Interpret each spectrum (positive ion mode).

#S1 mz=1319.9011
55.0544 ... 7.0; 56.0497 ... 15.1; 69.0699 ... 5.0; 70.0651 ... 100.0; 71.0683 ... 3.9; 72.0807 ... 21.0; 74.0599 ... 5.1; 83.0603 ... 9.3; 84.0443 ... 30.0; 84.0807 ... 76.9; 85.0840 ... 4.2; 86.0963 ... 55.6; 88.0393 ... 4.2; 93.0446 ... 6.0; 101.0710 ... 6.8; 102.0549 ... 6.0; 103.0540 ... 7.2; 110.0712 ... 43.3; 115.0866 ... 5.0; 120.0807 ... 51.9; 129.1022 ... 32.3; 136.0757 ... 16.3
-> Small ions: 136.0757 C8H10NO+, 129.1022 C6H13N2O+, 120.0807 C8H10N+, 110.0712 C5H8N3+, 103.0540 C8H7+, 102.0549 C4H8NO2+, 101.0710 C4H9N2O+, 93.0446 C5H5N2+, 86.0963 C5H12N+, 84.0807 C5H10N+, 84.0443 C4H6NO+, 83.0603 C4H7N2+, 74.0599 C3H8NO+, 72.0807 C4H10N+, 70.0651 C4H8N+, 56.0497 C3H6N+, 55.0544 C4H7+. Commonly read as 136.0757 (tyrosine immonium), 120.0807 (phenylalanine immonium), 110.0712 (histidine immonium), though other structures fit. It comes off at 285 s.

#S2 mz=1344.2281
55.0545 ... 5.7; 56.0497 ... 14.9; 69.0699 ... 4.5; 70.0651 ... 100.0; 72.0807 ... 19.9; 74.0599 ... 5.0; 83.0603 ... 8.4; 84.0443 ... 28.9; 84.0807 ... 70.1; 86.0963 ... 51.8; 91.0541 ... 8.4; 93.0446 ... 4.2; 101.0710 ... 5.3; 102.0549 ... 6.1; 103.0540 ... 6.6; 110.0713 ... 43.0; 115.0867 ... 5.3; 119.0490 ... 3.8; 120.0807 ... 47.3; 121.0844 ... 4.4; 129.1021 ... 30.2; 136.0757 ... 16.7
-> Small ions: 136.0757 C8H10NO+, 129.1021 C6H13N2O+, 120.0807 C8H10N+, 115.0867 C5H11N2O+, 110.0713 C5H8N3+, 103.0540 C8H7+, 102.0549 C4H8NO2+, 101.0710 C4H9N2O+, 91.0541 C7H7+, 86.0963 C5H12N+, 84.0807 C5H10N+, 84.0443 C4H6NO+, 83.0603 C4H7N2+, 72.0807 C4H10N+, 70.0651 C4H8N+, 56.0497 C3H6N+, 55.0545 C4H7+. Commonly read as 136.0757 (tyrosine immonium), 120.0807 (phenylalanine immonium), 110.0713 (histidine immonium), though other structures fit. It comes off at 288 s.

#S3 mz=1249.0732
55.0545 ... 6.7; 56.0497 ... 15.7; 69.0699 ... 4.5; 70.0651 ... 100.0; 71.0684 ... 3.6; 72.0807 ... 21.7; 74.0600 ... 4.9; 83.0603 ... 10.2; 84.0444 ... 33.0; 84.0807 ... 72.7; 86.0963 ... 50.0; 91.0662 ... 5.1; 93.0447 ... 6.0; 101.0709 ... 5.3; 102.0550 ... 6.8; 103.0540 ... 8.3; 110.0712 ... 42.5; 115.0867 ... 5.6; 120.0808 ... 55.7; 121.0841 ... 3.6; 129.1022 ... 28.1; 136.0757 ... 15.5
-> Small ions: 136.0757 C8H10NO+, 129.1022 C6H13N2O+, 120.0808 C8H10N+, 115.0867 C5H11N2O+, 110.0712 C5H8N3+, 103.0540 C8H7+, 102.0550 C4H8NO2+, 101.0709 C4H9N2O+, 93.0447 C5H5N2+, 86.0963 C5H12N+, 84.0807 C5H10N+, 84.0444 C4H6NO+, 83.0603 C4H7N2+, 72.0807 C4H10N+, 70.0651 C4H8N+, 56.0497 C3H6N+, 55.0545 C4H7+. Commonly read as 136.0757 (tyrosine immonium), 120.0808 (phenylalanine immonium), 110.0712 (histidine immonium), though other structures fit. It comes off at 285 s.

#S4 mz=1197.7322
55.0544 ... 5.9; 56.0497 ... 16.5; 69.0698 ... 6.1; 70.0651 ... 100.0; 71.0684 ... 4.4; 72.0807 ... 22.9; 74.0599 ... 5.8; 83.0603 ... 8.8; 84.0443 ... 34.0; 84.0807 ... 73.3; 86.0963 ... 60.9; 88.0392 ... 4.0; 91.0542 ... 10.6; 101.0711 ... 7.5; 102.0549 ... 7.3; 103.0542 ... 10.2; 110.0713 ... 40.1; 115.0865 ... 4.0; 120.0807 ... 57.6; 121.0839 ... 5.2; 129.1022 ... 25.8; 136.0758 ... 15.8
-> Small ions: 136.0758 C8H10NO+, 129.1022 C6H13N2O+, 120.0807 C8H10N+, 110.0713 C5H8N3+, 103.0542 C8H7+, 102.0549 C4H8NO2+, 101.0711 C4H9N2O+, 91.0542 C7H7+, 86.0963 C5H12N+, 84.0807 C5H10N+, 84.0443 C4H6NO+, 83.0603 C4H7N2+, 74.0599 C3H8NO+, 72.0807 C4H10N+, 70.0651 C4H8N+, 69.0698 C5H9+, 56.0497 C3H6N+, 55.0544 C4H7+. Commonly read as 136.0758 (tyrosine immonium), 120.0807 (phenylalanine immonium), 110.0713 (histidine immonium), though other structures fit. It comes off at 289 s.

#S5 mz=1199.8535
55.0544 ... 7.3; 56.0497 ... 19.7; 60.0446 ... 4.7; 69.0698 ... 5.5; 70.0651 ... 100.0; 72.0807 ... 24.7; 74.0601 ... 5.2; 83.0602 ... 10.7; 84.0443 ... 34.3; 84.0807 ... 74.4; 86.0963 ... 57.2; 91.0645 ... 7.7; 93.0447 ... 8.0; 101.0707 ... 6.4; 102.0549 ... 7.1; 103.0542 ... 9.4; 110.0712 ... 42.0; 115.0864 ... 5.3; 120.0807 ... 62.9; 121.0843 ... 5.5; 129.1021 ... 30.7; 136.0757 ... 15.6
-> Small ions: 136.0757 C8H10NO+, 129.1021 C6H13N2O+, 120.0807 C8H10N+, 115.0864 C5H11N2O+, 110.0712 C5H8N3+, 103.0542 C8H7+, 102.0549 C4H8NO2+, 101.0707 C4H9N2O+, 93.0447 C5H5N2+, 86.0963 C5H12N+, 84.0807 C5H10N+, 84.0443 C4H6NO+, 83.0602 C4H7N2+, 74.0601 C3H8NO+, 72.0807 C4H10N+, 70.0651 C4H8N+, 69.0698 C5H9+, 56.0497 C3H6N+, 55.0544 C4H7+. Commonly read as 136.0757 (tyrosine immonium), 120.0807 (phenylalanine immonium), 110.0712 (histidine immonium), though other structures fit. It comes off at 287 s.

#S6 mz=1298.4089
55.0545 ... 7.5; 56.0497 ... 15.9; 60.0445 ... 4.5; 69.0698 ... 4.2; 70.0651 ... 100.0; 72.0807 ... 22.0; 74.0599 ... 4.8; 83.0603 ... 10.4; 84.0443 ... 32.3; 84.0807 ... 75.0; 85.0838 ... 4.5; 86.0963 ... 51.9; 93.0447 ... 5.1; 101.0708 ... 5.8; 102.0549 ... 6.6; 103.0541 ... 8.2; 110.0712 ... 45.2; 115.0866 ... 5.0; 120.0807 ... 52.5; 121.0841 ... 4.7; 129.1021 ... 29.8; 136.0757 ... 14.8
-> Small ions: 136.0757 C8H10NO+, 129.1021 C6H13N2O+, 120.0807 C8H10N+, 115.0866 C5H11N2O+, 110.0712 C5H8N3+, 103.0541 C8H7+, 102.0549 C4H8NO2+, 101.0708 C4H9N2O+, 93.0447 C5H5N2+, 86.0963 C5H12N+, 84.0807 C5H10N+, 84.0443 C4H6NO+, 83.0603 C4H7N2+, 72.0807 C4H10N+, 70.0651 C4H8N+, 56.0497 C3H6N+, 55.0545 C4H7+. Commonly read as 120.0807 (phenylalanine immonium), 110.0712 (histidine immonium), 86.0963 (leucine or isoleucine immonium), though other structures fit. It comes off at 287 s.

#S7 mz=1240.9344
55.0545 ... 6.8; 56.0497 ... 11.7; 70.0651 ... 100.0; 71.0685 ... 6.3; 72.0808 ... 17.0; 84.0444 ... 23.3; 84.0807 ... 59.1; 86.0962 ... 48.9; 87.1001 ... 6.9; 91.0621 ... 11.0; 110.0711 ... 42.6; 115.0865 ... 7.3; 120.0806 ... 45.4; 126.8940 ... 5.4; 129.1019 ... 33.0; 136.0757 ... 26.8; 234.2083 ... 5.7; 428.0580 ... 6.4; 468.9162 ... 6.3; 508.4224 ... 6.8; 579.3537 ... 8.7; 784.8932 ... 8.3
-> Small ions: 136.0757 C8H10NO+, 129.1019 C6H13N2O+, 120.0806 C8H10N+, 115.0865 C5H11N2O+, 110.0711 C5H8N3+, 86.0962 C5H12N+, 84.0807 C5H10N+, 84.0444 C4H6NO+, 72.0808 C4H10N+, 70.0651 C4H8N+, 56.0497 C3H6N+, 55.0545 C4H7+. Commonly read as 136.0757 (tyrosine immonium), 120.0806 (phenylalanine immonium), 110.0711 (histidine immonium), though other structures fit. It comes off at 288 s.

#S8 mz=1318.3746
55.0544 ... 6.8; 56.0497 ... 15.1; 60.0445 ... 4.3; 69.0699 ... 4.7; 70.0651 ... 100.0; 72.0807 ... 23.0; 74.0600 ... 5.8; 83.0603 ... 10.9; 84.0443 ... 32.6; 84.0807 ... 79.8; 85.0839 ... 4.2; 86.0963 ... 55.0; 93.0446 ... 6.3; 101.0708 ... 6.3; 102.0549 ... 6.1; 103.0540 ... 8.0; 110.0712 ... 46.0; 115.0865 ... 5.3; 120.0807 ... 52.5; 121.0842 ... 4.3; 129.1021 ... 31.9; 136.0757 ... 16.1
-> Small ions: 136.0757 C8H10NO+, 129.1021 C6H13N2O+, 120.0807 C8H10N+, 115.0865 C5H11N2O+, 110.0712 C5H8N3+, 103.0540 C8H7+, 102.0549 C4H8NO2+, 101.0708 C4H9N2O+, 93.0446 C5H5N2+, 86.0963 C5H12N+, 84.0807 C5H10N+, 84.0443 C4H6NO+, 83.0603 C4H7N2+, 74.0600 C3H8NO+, 72.0807 C4H10N+, 70.0651 C4H8N+, 56.0497 C3H6N+, 55.0544 C4H7+. Commonly read as 136.0757 (tyrosine immonium), 120.0807 (phenylalanine immonium), 110.0712 (histidine immonium), though other structures fit. It comes off at 288 s.

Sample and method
Source: Mus musculus
Acquired on: Q Exactive
Study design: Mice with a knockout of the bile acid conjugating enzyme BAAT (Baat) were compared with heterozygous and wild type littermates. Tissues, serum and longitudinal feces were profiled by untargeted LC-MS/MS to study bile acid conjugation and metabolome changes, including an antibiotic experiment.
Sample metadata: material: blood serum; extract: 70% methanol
Dataset: BAAT knockout mouse metabolome
